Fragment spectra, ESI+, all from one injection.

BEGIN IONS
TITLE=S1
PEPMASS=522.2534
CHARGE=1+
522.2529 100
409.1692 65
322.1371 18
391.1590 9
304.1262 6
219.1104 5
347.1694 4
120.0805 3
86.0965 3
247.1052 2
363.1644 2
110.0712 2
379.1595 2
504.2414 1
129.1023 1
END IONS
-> Ion formula probably C22H37N5NaO8+. Confidence 0.75. Eluted at 153 s.

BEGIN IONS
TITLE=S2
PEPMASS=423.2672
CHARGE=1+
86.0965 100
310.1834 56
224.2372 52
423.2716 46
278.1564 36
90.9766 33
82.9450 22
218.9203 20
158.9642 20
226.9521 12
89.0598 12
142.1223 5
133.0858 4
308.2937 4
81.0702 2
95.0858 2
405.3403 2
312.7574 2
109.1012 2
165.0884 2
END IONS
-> Formula candidates: C23H39N2O3S+ (score 0.29, explains 62%). Small ions: 89.0598 C4H9O2+, 86.0965 C5H12N+. Often a marker: 86.0965 (leucine or isoleucine immonium); isomers are possible. Eluted at 405 s.

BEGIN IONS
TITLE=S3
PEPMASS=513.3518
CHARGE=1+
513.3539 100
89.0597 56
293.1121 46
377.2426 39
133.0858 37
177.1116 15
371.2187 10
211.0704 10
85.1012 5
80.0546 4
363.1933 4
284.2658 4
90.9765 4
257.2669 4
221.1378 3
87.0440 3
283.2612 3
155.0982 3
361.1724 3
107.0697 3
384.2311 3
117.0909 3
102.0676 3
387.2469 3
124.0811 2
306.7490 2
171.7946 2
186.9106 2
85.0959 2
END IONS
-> Small ions: 133.0858 C6H13O3+, 89.0597 C4H9O2+, 87.0440 C4H7O2+, 85.1012 C6H13+. Often a marker: 133.0858 (polyethylene glycol unit), 89.0597 (polyethylene glycol unit); isomers are possible. Eluted at 402 s.

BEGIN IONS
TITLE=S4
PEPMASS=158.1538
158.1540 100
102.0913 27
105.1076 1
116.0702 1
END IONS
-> Ion C9H20NO+, likely [M+H]+ of C9H19NO; structure open. Confidence 0.90. Eluted at 448 s.

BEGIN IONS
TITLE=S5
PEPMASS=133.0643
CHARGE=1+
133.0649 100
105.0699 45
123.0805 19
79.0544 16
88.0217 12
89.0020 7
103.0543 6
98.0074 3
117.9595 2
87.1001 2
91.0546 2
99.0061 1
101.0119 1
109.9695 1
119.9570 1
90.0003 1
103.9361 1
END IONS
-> Ion C9H9O+, likely [M+H-H2O]+ of C9H10O2; structure open. A better scan would help confirm this. Confidence 0.92. Eluted at 287 s.
Candidates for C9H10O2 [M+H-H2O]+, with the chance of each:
- 3,5-dimethylbenzoic acid, Cc1cc(C)cc(C(=O)O)c1 0.33
- 4-ethylbenzoic-acid, CCc1ccc(C(=O)O)cc1 0.10
- 3,4-Dimethylbenzoic acid, Cc1ccc(C(=O)O)cc1C 0.10
- something else 0.47

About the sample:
Organism: Homo sapiens
MS platform: Q Exactive
Preparation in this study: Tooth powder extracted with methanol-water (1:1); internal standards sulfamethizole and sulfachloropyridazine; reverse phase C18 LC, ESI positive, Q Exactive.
Material: tooth powder
Clinical group: no disease reported
Method: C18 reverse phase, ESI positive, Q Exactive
Extract: methanol-water (1:1)
Data set: phase2 1000 teeth
